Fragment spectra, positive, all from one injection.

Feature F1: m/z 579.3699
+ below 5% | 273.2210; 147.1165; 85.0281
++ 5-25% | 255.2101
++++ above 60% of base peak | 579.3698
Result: Ion C27H56NaO11+, likely [M+Na]+ of C27H56O11; structure open. Another ion of the same compound would help confirm this. Confidence 0.88. It comes off at 6.7 min.
Annotated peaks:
85.0281 C4H5O2+
147.1165 C11H15+
255.2101 C19H27+
273.2210 C19H29O+
579.3698 C27H56NaO11+ (precursor)

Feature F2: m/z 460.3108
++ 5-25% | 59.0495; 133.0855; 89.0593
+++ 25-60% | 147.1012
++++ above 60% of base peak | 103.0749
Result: Likely COCCOCCOCCOCCOCCOCCOCCOCCOCCOC (C20H42O10, [M+NH4]+). Likely class: Organooxygen compounds. Confidence 0.73. It comes off at 4.7 min.
Annotated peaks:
59.0495 C3H7O+
89.0593 C4H9O2+ (*COCCOC)
103.0749 C5H11O2+ (*CCOCCOC)
133.0855 C6H13O3+ (*COCCOCCOC)
147.1012 C7H15O3+ (*CCOCCOCCOC)
Ranked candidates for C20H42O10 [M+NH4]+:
COCCOCCOCCOCCOCCOCCOCCOCCOCCOC (0.73)
other (0.27)

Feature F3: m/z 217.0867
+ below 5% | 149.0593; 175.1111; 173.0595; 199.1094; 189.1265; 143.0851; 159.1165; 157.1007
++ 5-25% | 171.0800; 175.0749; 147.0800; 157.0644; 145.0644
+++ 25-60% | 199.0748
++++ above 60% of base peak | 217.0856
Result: Losses from the precursor: H2O to 199.0748, C2H2O to 175.0749, CH2O2 to 171.0800, C2H4O2 to 157.0644. It comes off at 5.1 min.

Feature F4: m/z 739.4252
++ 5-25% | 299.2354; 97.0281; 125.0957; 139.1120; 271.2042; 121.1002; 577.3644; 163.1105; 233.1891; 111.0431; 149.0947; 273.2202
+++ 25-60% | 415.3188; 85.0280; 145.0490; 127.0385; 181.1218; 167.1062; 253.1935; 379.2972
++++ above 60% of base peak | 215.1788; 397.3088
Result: Tentatively Melongoside F, CC1CCC2(OC1)OC1CC3C4CC=C5CC(OC6OC(CO)C(O)C(O)C6OC6OC(CO)C(O)C(O)C6O)CCC5(C)C4CCC3(C)C1C2C or a related isomer (C39H62O13, [M+H]+). Confidence 0.50. It comes off at 5.9 min.
Annotated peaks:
85.0280 C4H5O2+
97.0281 C5H5O2+
111.0431 C6H7O2+
121.1002 C9H13+
125.0957 C8H13O+
127.0385 C6H7O3+
139.1120 C9H15O+
145.0490 C6H9O4+
149.0947 C10H13O+
163.1105 C11H15O+
167.1062 C10H15O2+
181.1218 C11H17O2+
215.1788 C16H23+
233.1891 C16H25O+
253.1935 C19H25+
271.2042 C19H27O+
273.2202 C19H29O+
299.2354 C21H31O+
379.2972 C27H39O+
397.3088 C27H41O2+
415.3188 C27H43O3+

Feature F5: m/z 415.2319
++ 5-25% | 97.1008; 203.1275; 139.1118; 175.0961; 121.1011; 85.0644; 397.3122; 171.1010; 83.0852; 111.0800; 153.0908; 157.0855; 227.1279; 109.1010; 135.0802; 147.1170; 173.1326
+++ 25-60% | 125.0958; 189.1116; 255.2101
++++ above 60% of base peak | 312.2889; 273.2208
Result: The ion is C21H35O8+. A better scan would help confirm this. Confidence 0.91. It comes off at 7.0 min.
Annotated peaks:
83.0852 C6H11+
85.0644 C5H9O+
97.1008 C7H13+
109.1010 C8H13+
111.0800 C7H11O+
121.1011 C9H13+
125.0958 C8H13O+
135.0802 C9H11O+
139.1118 C9H15O+
147.1170 C11H15+
153.0908 C9H13O2+
157.0855 C8H13O3+
171.1010 C9H15O3+
173.1326 C13H17+
175.0961 C8H15O4+
189.1116 C9H17O4+
203.1275 C10H19O4+
227.1279 C12H19O4+
255.2101 C19H27+
273.2208 C19H29O+

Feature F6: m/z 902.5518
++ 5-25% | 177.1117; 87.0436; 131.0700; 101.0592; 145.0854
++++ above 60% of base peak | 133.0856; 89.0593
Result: Tentative composition C39H84NO21+. Confidence 0.61. It comes off at 4.6 min.
Annotated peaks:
87.0436 C4H7O2+
89.0593 C4H9O2+
101.0592 C5H9O2+
131.0700 C6H11O3+
133.0856 C6H13O3+
145.0854 C7H13O3+
177.1117 C8H17O4+

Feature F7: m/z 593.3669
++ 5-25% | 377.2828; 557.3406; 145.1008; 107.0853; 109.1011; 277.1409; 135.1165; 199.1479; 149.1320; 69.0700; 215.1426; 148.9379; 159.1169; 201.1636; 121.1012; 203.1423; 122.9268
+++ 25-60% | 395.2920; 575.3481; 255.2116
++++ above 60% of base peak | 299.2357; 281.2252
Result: Tentative composition C33H53O9+. Confidence 0.85. It comes off at 7.4 min.
Annotated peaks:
69.0700 C5H9+
107.0853 C8H11+
109.1011 C8H13+
121.1012 C9H13+
135.1165 C10H15+
145.1008 C11H13+
149.1320 C11H17+
159.1169 C12H15+
199.1479 C15H19+
201.1636 C15H21+
203.1423 C14H19O+
215.1426 C15H19O+
281.2252 C21H29+
299.2357 C21H31O+
395.2920 C27H39O2+

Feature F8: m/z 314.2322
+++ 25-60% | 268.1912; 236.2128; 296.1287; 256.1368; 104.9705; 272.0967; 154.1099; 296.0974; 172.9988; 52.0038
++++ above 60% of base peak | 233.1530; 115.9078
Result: Tentative composition C17H32NO4+. It comes off at 6.0 min.

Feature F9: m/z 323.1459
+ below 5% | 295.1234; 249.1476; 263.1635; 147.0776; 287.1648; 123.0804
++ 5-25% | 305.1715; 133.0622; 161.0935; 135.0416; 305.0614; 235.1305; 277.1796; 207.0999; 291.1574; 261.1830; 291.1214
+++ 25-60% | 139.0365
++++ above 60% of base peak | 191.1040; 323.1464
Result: Ion C15H24NaO6+, likely [M+Na]+ of C15H24O6; structure open. Confidence 0.86. It comes off at 6.7 min.
Annotated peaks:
123.0804 C8H11O+
133.0622 C7H10NaO+
135.0416 C6H8NaO2+
139.0365 C5H8NaO3+
147.0776 C8H12NaO+
161.0935 C9H14NaO+
191.1040 C10H16NaO2+
207.0999 C12H15O3+
235.1305 C12H20NaO3+ (loss of C3H4O3)
249.1476 C15H21O3+ (loss of H3NaO3)
323.1464 C15H24NaO6+ (precursor)

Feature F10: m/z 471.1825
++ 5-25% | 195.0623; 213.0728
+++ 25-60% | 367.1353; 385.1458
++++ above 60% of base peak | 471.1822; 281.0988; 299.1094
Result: Likely CC(O)CC(=O)OC(C)CC(=O)OC(C)CC(=O)OC(C)CC(=O)OC(C)CC(=O)O (C20H32O11, [M+Na]+). Confidence 0.78. It comes off at 6.3 min.
Annotated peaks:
195.0623 C8H12NaO4+
213.0728 C8H14NaO5+
281.0988 C12H18NaO6+
299.1094 C12H20NaO7+
367.1353 C16H24NaO8+
385.1458 C16H26NaO9+ (loss of C4H6O2)
471.1822 C20H32NaO11+ (precursor)
Ranked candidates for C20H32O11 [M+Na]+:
CC(O)CC(=O)OC(C)CC(=O)OC(C)CC(=O)OC(C)CC(=O)OC(C)CC(=O)O (0.78)
other (0.22)

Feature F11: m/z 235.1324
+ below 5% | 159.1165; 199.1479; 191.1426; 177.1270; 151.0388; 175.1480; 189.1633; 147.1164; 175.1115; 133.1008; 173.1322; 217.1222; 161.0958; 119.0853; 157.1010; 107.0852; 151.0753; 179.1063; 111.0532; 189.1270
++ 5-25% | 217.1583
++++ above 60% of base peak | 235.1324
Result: The ion is C14H19O3+. Confidence 0.97. It comes off at 7.0 min.
Annotated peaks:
107.0852 C8H11+
119.0853 C9H11+
133.1008 C10H13+
147.1164 C11H15+ (loss of C3H4O3)
151.0388 C8H7O3+ (loss of C6H12)
151.0753 C9H11O2+ (loss of C5H8O)
157.1010 C12H13+ (loss of C2H6O3)
159.1165 C12H15+ (loss of C2H4O3)
161.0958 C11H13O+ (loss of C3H6O2)
173.1322 C13H17+ (loss of CH2O3)
175.1115 C12H15O+ (loss of C2H4O2)
177.1270 C12H17O+ (loss of C2H2O2)
179.1063 C11H15O2+ (loss of C3H4O)
189.1270 C13H17O+ (loss of CH2O2)
191.1426 C13H19O+ (loss of CO2)
217.1222 C14H17O2+ (loss of H2O)
235.1324 C14H19O3+ (precursor)

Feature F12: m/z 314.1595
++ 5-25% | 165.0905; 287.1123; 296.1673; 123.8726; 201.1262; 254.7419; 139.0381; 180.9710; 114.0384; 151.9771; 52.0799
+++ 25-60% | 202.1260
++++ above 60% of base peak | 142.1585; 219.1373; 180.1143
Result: Candidate ion formulas, none certain: C15H24NO6+ (54% of fragment height). Under C15H24NO6+: fragments: 219.1373 C14H19O2+, 201.1262 C14H17O+, 165.0905 C10H13O2+, 142.1585 C9H20N+, 139.0381 C7H7O3+. It comes off at 6.8 min.

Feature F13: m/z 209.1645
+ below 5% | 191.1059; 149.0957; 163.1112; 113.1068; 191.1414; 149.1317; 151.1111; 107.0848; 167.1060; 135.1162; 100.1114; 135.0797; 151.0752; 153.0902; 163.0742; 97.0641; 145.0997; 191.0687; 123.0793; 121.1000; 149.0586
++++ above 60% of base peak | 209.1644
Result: Tentative composition C12H21N2O+. Confidence 0.77. It comes off at 5.3 min.
Annotated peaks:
97.0641 C6H9O+
100.1114 C6H14N+
107.0848 C8H11+
113.1068 C6H13N2+ (loss of C6H8O)
121.1000 C9H13+ (loss of C3H8N2O)
123.0793 C8H11O+ (loss of C4H10N2)
135.0797 C9H11O+ (loss of C3H10N2)
135.1162 C10H15+ (loss of C2H6N2O)
149.0957 C10H13O+ (loss of C2H8N2)
149.1317 C11H17+ (loss of CH4N2O)
151.1111 C10H15O+ (loss of C2H6N2)
163.1112 C11H15O+ (loss of CH6N2)
209.1644 C12H21N2O+ (precursor)

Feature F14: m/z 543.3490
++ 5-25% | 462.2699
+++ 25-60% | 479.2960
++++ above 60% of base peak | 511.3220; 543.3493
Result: Losses from the precursor: CH4O to 511.3220. It comes off at 6.0 min.

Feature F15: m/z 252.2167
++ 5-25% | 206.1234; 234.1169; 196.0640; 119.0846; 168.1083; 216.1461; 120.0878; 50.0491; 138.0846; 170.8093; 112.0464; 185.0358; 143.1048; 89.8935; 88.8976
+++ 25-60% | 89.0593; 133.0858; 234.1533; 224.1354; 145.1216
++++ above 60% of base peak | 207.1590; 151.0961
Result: Ion C12H30NO4+, likely [M+NH4]+ of C12H26O4; structure open. Confidence 0.90. It comes off at 4.8 min.
Annotated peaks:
89.0593 C4H9O2+
119.0846 C9H11+
133.0858 C6H13O3+
151.0961 C6H15O4+
207.1590 C10H23O4+ (loss of C2H7N)

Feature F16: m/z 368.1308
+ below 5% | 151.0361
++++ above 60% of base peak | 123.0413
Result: Candidate ion formulas, none certain: C15H23NNaO8+ (77% of fragment height). If right, neutral C15H23NO8, [M+Na]+. Under C15H23NNaO8+: main product ions: 151.0361 C6H8NaO3+, 123.0413 C5H8NaO2+. It comes off at 6.9 min.

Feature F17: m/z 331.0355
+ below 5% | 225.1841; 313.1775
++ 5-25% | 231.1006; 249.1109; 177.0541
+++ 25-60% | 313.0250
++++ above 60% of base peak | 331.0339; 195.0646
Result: Losses from the precursor: H2O to 313.0250. Candidate ion formulas, none certain: C16H12O6P+ (44% of fragment height); C17H12ClO5+ (44% of fragment height). It comes off at 7.6 min.

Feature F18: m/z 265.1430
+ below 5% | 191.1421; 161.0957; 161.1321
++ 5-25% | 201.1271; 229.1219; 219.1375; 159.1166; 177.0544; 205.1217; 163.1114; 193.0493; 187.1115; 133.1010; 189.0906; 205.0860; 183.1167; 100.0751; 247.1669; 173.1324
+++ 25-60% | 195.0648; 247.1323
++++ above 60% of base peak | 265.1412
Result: Ion C15H21O4+, likely [M+H]+ of C15H20O4; structure open. Confidence 0.82. It comes off at 5.6 min.
Annotated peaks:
133.1010 C10H13+
159.1166 C12H15+
161.0957 C11H13O+
161.1321 C12H17+
163.1114 C11H15O+
173.1324 C13H17+ (loss of C2H4O4)
177.0544 C10H9O3+ (loss of C5H12O)
183.1167 C14H15+ (loss of CH6O4)
187.1115 C13H15O+ (loss of C2H6O3)
189.0906 C12H13O2+ (loss of C3H8O2)
191.1421 C13H19O+ (loss of C2H2O3)
193.0493 C10H9O4+ (loss of C5H12)
195.0648 C10H11O4+ (loss of C5H10)
201.1271 C14H17O+ (loss of CH2O2 + H2O)
205.0860 C12H13O3+ (loss of C3H8O)
205.1217 C13H17O2+ (loss of C2H4O2)
219.1375 C14H19O2+ (loss of CH2O2)
229.1219 C15H17O2+ (loss of 2 H2O)
247.1323 C15H19O3+ (loss of H2O)
265.1412 C15H21O4+ (precursor)

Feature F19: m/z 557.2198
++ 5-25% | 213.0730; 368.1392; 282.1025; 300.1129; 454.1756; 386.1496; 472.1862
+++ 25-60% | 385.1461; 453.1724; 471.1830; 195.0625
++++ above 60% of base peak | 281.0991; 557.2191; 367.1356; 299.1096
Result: Likely CC(O)CC(=O)OC(C)CC(=O)OC(C)CC(=O)OC(C)CC(=O)OC(C)CC(=O)OC(C)CC(=O)O (C24H38O13, [M+Na]+). Confidence 0.79. It comes off at 7.1 min.
Annotated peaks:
195.0625 C8H12NaO4+
213.0730 C8H14NaO5+
281.0991 C12H18NaO6+
299.1096 C12H20NaO7+
367.1356 C16H24NaO8+
385.1461 C16H26NaO9+
557.2191 C24H38NaO13+ (precursor)
Ranked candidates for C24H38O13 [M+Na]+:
CC(O)CC(=O)OC(C)CC(=O)OC(C)CC(=O)OC(C)CC(=O)OC(C)CC(=O)OC(C)CC(=O)O (0.79)
other (0.21)

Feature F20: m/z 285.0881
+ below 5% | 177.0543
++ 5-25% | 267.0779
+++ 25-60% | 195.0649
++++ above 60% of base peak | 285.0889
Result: Tentative composition C14H18ClO4+. Confidence 0.76. It comes off at 7.4 min.
Annotated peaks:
177.0543 C10H9O3+
195.0649 C10H11O4+ (loss of C4H7Cl)
267.0779 C14H16ClO3+ (loss of H2O)
285.0889 C14H18ClO4+ (precursor)

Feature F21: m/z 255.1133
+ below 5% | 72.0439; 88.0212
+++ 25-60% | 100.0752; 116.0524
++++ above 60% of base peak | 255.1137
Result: [M+Na]+ of C10H20N2O2S; best candidate, uncertain: diethylcarbamothioyl N,N-diethylcarbamate, CCN(CC)C(=O)OC(=S)N(CC)CC. Confidence 0.57. It comes off at 6.5 min.
Annotated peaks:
72.0439 C3H6NO+
88.0212 C3H6NS+
100.0752 C5H10NO+
116.0524 C5H10NS+
255.1137 C10H20N2NaO2S+ (precursor)

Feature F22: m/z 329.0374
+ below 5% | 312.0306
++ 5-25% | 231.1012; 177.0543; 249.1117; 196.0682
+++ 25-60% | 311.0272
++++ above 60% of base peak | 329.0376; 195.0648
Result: Ion C14H18BrO4+, likely [M+H]+ of C14H17BrO4; structure open. Confidence 0.88. It comes off at 7.6 min.
Annotated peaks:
177.0543 C10H9O3+
195.0648 C10H11O4+
231.1012 C14H15O3+ (loss of H3BrO)
249.1117 C14H17O4+ (loss of HBr)
311.0272 C14H16BrO3+ (loss of H2O)
329.0376 C14H18BrO4+ (precursor)
Ranked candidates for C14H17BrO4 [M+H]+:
COc1cc2c(cc1C(C)=O)C(O)C(Br)C(C)(C)O2 (0.43)
other (0.57)

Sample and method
Source given for the study: environmental samples
Acquired on: LTQ Orbitrap Elite
Study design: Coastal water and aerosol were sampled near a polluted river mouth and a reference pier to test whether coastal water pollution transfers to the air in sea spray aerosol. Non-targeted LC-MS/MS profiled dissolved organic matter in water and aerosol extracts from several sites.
Sample: setting: coastal air; latitude and longitude as deposited: 32.54 N, 117.12 W; site: Border Field; method: LC-MS/MS positive mode, LTQ Orbitrap Elite; material: aerosol
Dataset: IB2020 Ocean-Air transport Non-targted MS/MS pos mode (partial)
